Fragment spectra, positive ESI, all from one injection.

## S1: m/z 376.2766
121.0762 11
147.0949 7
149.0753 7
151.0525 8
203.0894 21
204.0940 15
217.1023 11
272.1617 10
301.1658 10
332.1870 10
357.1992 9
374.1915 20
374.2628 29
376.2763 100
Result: Formula: undetermined. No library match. Elutes at 2.3 min.

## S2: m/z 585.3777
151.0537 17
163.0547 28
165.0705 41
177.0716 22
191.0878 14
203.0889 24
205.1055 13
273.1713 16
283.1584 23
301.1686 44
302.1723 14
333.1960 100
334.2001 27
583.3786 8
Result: Low-mass fragments fit 165.0705 C13H9+, 163.0547 C13H7+. Formula: undetermined. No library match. Elutes at 8.7 min.

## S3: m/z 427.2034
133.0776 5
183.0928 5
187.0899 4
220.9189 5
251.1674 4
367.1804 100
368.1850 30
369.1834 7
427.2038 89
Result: Ion formula probably C24H28FN2O4+. This scan alone may not settle the call. Elutes at 0.2 min.
Peak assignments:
- 183.0928: C9H12FN2O+
- 367.1804: C22H24FN2O2+ loss of C2H4O2
- 427.2038: C24H28FN2O4+ precursor

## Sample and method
Species: Sarcophyton glaucum
Instrument: maXis
Study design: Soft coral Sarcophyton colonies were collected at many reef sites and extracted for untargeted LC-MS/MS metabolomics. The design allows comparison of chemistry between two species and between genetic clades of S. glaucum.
Latitude and longitude as deposited: 6.98 N, 134.22 E
Method: C18 reverse phase, ESI positive, maXis
Genotype: clade F
Extract: dichloromethane-methanol (1:1)
Material: soft coral tissue, dried
Dataset: Sarcophyton coral samples from Palau
